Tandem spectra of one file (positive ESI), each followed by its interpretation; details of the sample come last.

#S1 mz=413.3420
95.0862 6 (C7H11+)
121.1002 5
123.0804 11 (C8H11O+)
135.0797 7 (C9H11O+)
135.1153 8
147.1147 6
149.1335 4 (C11H17+)
151.0762 100 (C9H11O2+)
152.0801 10
159.1161 4
163.0754 3
163.1118 8 (C11H15O+)
165.0901 6
177.0940 11
189.0914 3
191.1062 48 (C12H15O2+)
205.1214 13
206.1251 5
ID: [M+H]+ of C28H44O2; a weak lead is CC(C)=CCCC(C)CCCC(C)=CCCC1(C)CCc2cc(O)c(C)c(C)c2O1 or something close to it. This scan alone may not settle the call. Estimated probability 0.50. Retention 8.3 min.
Candidates for C28H44O2 [M+H]+, with the chance of each: CC(C)=CCCC(C)CCCC(C)=CCCC1(C)CCc2cc(O)c(C)c(C)c2O1: 0.28; CC(=CCCC1(C)CCc2c(C)c(O)cc(C)c2O1)CCC=C(C)CCCC(C)C: 0.16; C=CC(C(C)CCC=C(C)CCCC(C)C)C1(C)CCc2c(C)c(O)cc(C)c2O1: 0.03; none of these: 0.53

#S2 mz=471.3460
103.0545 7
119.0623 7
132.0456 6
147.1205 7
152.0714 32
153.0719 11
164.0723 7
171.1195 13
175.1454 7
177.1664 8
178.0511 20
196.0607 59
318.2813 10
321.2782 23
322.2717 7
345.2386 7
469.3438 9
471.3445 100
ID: Ion formula probably C30H47O4+. This spectrum alone may not be enough to confirm it. Much of the strong signal is not assigned to this ion. Retention 8.3 min.

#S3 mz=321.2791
91.0553 52
93.0705 61 (C7H9+)
95.0847 54 (C7H11+)
105.0696 59 (C8H9+)
107.0862 51 (C8H11+)
109.0994 41
119.0862 64 (C9H11+)
121.1009 73 (C9H13+)
131.0856 66 (C10H11+)
133.1004 100 (C10H13+)
135.1167 74 (C10H15+)
145.1015 77 (C11H13+)
147.1157 73
159.1170 60 (C12H15+)
173.1341 59
189.1648 48 (C14H21+)
245.2277 45
247.2420 49 (C18H31+ loss of C3H6O2)
ID: C21H37O2+; most likely C21H36O2 as [M+H]+. No structure assigned. Estimated probability 0.73. Retention 8.5 min.
Candidates for C21H36O2 [M+H]+, with the chance of each: pregnanediol, CC(O)C1CCC2C3CCC4CC(O)CCC4(C)C3CCC12C: 0.28; bolasterone m, CC1CC2CC(O)CCC2(C)C2CCC3(C)C(CCC3(C)O)C12: 0.05; none of these: 0.67

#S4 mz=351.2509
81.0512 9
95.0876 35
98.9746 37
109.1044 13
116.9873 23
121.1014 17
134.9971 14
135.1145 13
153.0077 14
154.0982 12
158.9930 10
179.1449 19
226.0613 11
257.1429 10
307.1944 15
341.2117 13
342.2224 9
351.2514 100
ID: Ion formula probably C19H36NaO4+. This ion alone may not settle the call. Much of the strong signal is not assigned to this ion. Retention 8.5 min.

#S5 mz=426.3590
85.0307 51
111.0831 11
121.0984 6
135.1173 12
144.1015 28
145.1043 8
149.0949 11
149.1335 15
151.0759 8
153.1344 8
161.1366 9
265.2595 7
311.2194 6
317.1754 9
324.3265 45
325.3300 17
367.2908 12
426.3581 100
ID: The ion is C25H48NO4+. Retention 8.5 min.

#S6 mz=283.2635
91.0557 25
93.0701 84 (C7H9+)
95.0851 62 (C7H11+)
97.0647 23 (C6H9O+)
97.1014 44 (C7H13+)
107.0851 100 (C8H11+)
108.0871 16
109.0998 42
111.0797 21 (C7H11O+)
111.1177 15 (C8H15+)
121.1016 83 (C9H13+)
125.0961 30 (C8H13O+)
135.1162 80 (C10H15+)
139.1114 21 (C9H15O+)
149.1333 46 (C11H17+)
153.1264 26
163.1511 16
177.1659 32
ID: C18H35O2+; most likely C18H34O2 as [M+H]+. No structure assigned. Class: Fatty Acyls. Estimated probability 0.86. Retention 8.6 min.

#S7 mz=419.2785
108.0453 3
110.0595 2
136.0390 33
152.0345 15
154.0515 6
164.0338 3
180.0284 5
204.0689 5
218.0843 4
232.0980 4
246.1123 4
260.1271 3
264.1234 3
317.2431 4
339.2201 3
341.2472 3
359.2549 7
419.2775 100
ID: Ion formula probably C25H39O5+. This scan alone may not settle the call. Retention 8.6 min.

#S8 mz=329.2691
79.0555 8
81.0706 21 (C6H9+)
91.0556 16
93.0700 24 (C7H9+)
95.0853 100 (C7H11+)
96.0898 13
105.0695 5 (C8H9+)
107.0862 16 (C8H11+)
109.1016 56 (C8H13+)
110.1045 8
121.1010 29 (C9H13+)
123.1157 7
135.1172 18 (C10H15+)
137.1325 5 (C10H17+)
149.1317 10 (C11H17+)
163.1463 4
233.2258 7 (C17H29+ loss of C2H8O4)
240.2694 10
ID: [M+H]+ of C19H36O4; a weak lead is 1,2-dihydroxyheptadec-16-en-4-yl acetate, C=CCCCCCCCCCCCC(CC(O)CO)OC(C)=O or something close to it. Estimated probability 0.70. Retention 8.6 min.
Candidates for C19H36O4 [M+H]+, with the chance of each: Avocadene 1-acetate, C=CCCCCCCCCCCCC(O)CC(O)COC(C)=O: 0.30; 1,5-dihydroxyheptadec-16-en-3-yl acetate, C=CCCCCCCCCCCC(O)CC(CCO)OC(C)=O: 0.11; 1,2-dihydroxyheptadec-16-en-4-yl acetate, C=CCCCCCCCCCCCC(CC(O)CO)OC(C)=O: 0.07; [(3R,5R)-1,3-dihydroxyheptadec-16-en-5-yl] acetate, C=CCCCCCCCCCCC(CC(O)CCO)OC(C)=O: 0.07; 3,5-dihydroxyheptadec-16-enyl acetate, C=CCCCCCCCCCCC(O)CC(O)CCOC(C)=O: 0.04; none of these: 0.41

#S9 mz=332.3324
91.0544 43 (C7H7+)
92.0576 7
95.0867 2
98.9749 1
109.1029 3
110.1027 2
116.9849 3
119.0839 5
157.0179 1
191.1072 1
211.0046 1
212.2376 2
213.0738 1
220.8826 1
240.2688 100 (C16H34N+ loss of C7H8)
241.2723 9
257.2272 2
332.3319 52 (precursor)
ID: [M]+ of C23H42N; a weak lead is Benzyl-dimethyl-tetradecylammonium, CCCCCCCCCCCCCC[N+](C)(C)Cc1ccccc1 or something close to it. This scan alone may not settle the call. Estimated probability 0.60. Retention 8.7 min.
Candidates for C23H42N [M]+, with the chance of each: Benzyl-dimethyl-tetradecylammonium, CCCCCCCCCCCCCC[N+](C)(C)Cc1ccccc1: 0.26; none of these: 0.74

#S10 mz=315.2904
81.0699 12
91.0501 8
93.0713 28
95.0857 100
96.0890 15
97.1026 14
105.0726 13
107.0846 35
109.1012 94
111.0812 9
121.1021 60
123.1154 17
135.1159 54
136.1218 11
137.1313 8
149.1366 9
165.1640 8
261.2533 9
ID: By mass alone: 109.1012 C8H13+, 95.0857 C7H11+, 81.0699 C6H9+. Retention 8.7 min.

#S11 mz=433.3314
145.1017 4 (C11H13+)
147.1171 10 (C11H15+)
149.1326 4
150.0678 4
157.1021 4 (C12H13+)
161.0976 3
161.1326 80 (C12H17+)
162.1365 11
177.0915 14 (C11H13O2+)
179.1089 6
201.1647 3
253.1956 22
254.1994 4
271.2049 20 (C19H27O+)
272.2093 6
289.2167 100 (C19H29O2+)
290.2206 21
433.3325 3 (precursor)
ID: [M+H]+ of C27H44O4; probably Chlorogenin, CC1CCC2(OC1)OC1CC3C4CC(O)C5CC(O)CCC5(C)C4CCC3(C)C1C2C or a near isomer. Class: Prenol lipids. Estimated probability 0.86. Retention 8.7 min.
Candidates for C27H44O4 [M+H]+, with the chance of each: Gitogenin, CC1CCC2(OC1)OC1CC3C4CCC5CC(O)C(O)CC5(C)C4CCC3(C)C1C2C: 0.30; 5beta-spirostan-1beta,3alpha-diol, CC1CCC2(OC1)OC1CC3C4CCC5CC(O)CC(O)C5(C)C4CCC3(C)C1C2C: 0.09; Digalogenin, CC1CCC2(OC1)OC1C(O)C3C4CCC5CC(O)CCC5(C)C4CCC3(C)C1C2C: 0.08; CC1CCC2(OC1)OC1CC3C4CCC5C(O)C(O)CCC5(C)C4CCC3(C)C1C2C: 0.07; Chlorogenin, CC1CCC2(OC1)OC1CC3C4CC(O)C5CC(O)CCC5(C)C4CCC3(C)C1C2C: 0.06; none of these: 0.40

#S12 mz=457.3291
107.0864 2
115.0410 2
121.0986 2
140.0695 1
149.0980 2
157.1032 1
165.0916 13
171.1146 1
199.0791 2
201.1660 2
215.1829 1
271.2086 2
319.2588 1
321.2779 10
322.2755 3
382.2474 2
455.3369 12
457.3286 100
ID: By mass alone: 165.0916 C10H13O2+. Retention 8.7 min.

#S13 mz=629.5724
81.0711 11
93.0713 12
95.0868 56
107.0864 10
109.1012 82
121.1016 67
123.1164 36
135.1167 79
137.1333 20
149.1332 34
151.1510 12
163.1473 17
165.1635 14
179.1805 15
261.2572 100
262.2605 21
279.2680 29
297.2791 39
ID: Tentative formulas, best first: C38H77O6+, score 0.79. If right, neutral C38H76O6, [M+H]+. Under C38H77O6+: fragments: 297.2791 C19H37O2+, 279.2680 C19H35O+, 261.2572 C19H33+, 179.1805 C13H23+, 165.1635 C12H21+, 163.1473 C12H19+, 149.1332 C11H17+, 137.1333 C10H17+, 135.1167 C10H15+, 123.1164 C9H15+, 121.1016 C9H13+, 109.1012 C8H13+, 107.0864 C8H11+. Retention 8.7 min.

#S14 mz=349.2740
109.0619 9
109.1031 11
119.0859 7 (C9H11+)
123.0801 100 (C8H11O+)
124.0841 9
135.0812 10 (C9H11O+)
135.1159 9
137.0966 12 (C9H13O+)
149.0955 9 (C10H13O+)
149.1337 7
151.1115 12 (C10H15O+)
179.1431 54 (C12H19O+)
275.2039 11
293.2116 95 (C18H29O3+ loss of C4H8)
294.2137 17
307.2280 7 (C19H31O3+ loss of C3H6)
331.2665 9
349.2726 56 (precursor)
ID: C22H37O3+; most likely C22H36O3 as [M+H]+. No structure assigned. Estimated probability 0.78. Retention 8.8 min.
Candidates for C22H36O3 [M+H]+, with the chance of each: CCCC=Cc1oc(CCCCCCCCCCC(=O)O)c(C)c1C: 0.41; none of these: 0.59

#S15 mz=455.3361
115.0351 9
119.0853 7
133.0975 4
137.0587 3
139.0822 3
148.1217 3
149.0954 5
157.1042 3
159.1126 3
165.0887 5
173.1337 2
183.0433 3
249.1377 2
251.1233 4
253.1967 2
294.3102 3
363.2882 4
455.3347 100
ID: By mass alone: 159.1126 C7H15N2O2+, 133.0975 C5H13N2O2+, 119.0853 C9H11+. Retention 8.8 min.

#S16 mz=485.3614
144.0836 1
146.0887 1
147.1171 1
159.1188 1
160.0766 1
180.1014 1
186.0665 1
187.0683 1
205.0842 1
321.2770 32 (C19H38NaO2+)
322.2836 8
323.2874 1
365.3096 1
384.2167 1
445.2676 1
482.3747 1
483.3483 3
485.3606 100 (precursor)
ID: C29H50NaO4+; most likely C29H50O4 as [M+Na]+. No structure assigned. This ion alone may not settle the call. Estimated probability 0.90. Retention 8.9 min.

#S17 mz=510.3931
86.0959 6 (C5H12N+)
98.9847 5 (H4O4P+)
104.1075 73 (C5H14NO+)
105.1120 2
124.9996 19 (C2H6O4P+)
155.0116 22
161.1335 2
163.1468 2
166.0584 2
173.0233 2
175.1458 2
184.0734 100 (C5H15NO4P+)
185.0777 8
229.1963 2
311.1896 3
447.2448 2
508.3728 2
510.3901 41 (precursor)
ID: Likely the lipid LPC O-18:0 (C26H56NO6P, [M+H]+). Estimated probability 0.75. Retention 8.9 min.

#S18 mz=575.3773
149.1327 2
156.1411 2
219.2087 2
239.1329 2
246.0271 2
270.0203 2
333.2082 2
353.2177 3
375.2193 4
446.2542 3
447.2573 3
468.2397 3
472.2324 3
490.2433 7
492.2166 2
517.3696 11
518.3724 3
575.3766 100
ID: By mass alone: 149.1327 C11H17+. Retention 9.0 min.

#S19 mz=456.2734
107.0733 2
109.0967 2
124.1144 2
133.0995 2
135.1054 2
136.9322 2
165.0915 6 (C10H13O2+)
215.1822 2
304.1309 1
326.2970 2
435.3060 2
438.1772 2
438.2612 68 (C25H37NNaO4+ loss of H2O)
439.1675 2
439.2701 16 (C25H38NNaO4+•)
440.2701 3
453.2850 2
456.2728 100 (precursor)
ID: Ion formula probably C25H39NNaO5+. This scan alone may not settle the call. Estimated probability 0.72. Retention 9.0 min.

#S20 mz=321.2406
91.0548 54 (C7H7+)
95.0499 59 (C6H7O+)
95.0851 30 (C7H11+)
105.0697 51 (C8H9+)
107.0861 28 (C8H11+)
113.0598 100 (C6H9O2+)
119.0863 23 (C9H11+)
121.1016 33 (C9H13+)
131.0857 52 (C10H11+)
133.0997 39
143.0866 29
145.1026 64
157.1032 24
159.1174 37 (C12H15+)
161.1341 28
171.1174 23
245.2275 25 (C18H29+ loss of H5NaO3)
321.2412 84 (precursor)
ID: Tentatively 10-Oxooctadecanoic acid, CCCCCCCCC(=O)CCCCCCCCC(=O)O (C18H34O3, [M+Na]+). Class: Fatty Acyls. This ion alone may not settle the call. Estimated probability 0.59. Retention 9.0 min.

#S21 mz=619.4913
321.2405 100 (C18H34NaO3+)
322.2439 20
323.2477 2
477.9906 1
540.0073 4
558.0181 1
ID: Ion formula probably C36H68NaO6+. Estimated probability 0.82. Retention 9.0 min.

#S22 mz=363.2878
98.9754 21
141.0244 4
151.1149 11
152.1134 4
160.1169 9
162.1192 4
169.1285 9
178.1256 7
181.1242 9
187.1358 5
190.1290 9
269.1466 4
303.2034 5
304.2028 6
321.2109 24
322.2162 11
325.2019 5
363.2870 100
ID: The ion is C21H40NaO3+. This ion alone may not settle the call. Retention 9.1 min.

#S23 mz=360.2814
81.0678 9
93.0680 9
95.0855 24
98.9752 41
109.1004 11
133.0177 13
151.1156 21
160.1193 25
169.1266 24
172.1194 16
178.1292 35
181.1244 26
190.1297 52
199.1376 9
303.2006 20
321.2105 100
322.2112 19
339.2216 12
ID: By mass alone: 95.0855 C7H11+. Retention 9.1 min.

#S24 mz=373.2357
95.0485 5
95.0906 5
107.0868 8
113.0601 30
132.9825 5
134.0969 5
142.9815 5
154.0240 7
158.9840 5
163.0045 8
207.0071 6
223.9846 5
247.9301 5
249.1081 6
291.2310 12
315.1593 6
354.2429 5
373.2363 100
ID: Ion formula probably C21H34NaO4+. Retention 9.1 min.

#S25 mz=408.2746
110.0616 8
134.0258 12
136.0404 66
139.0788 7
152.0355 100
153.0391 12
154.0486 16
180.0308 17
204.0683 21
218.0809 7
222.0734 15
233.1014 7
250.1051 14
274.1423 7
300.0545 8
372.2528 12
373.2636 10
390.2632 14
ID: The ion is C23H38NO5+. This scan alone may not settle the call. Retention 9.2 min.

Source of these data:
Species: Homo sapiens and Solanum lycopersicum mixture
Acquired on: maXis
Extract: 70/30 methanol/water, SPE Oasis HLB
Serum percent: 0
Material: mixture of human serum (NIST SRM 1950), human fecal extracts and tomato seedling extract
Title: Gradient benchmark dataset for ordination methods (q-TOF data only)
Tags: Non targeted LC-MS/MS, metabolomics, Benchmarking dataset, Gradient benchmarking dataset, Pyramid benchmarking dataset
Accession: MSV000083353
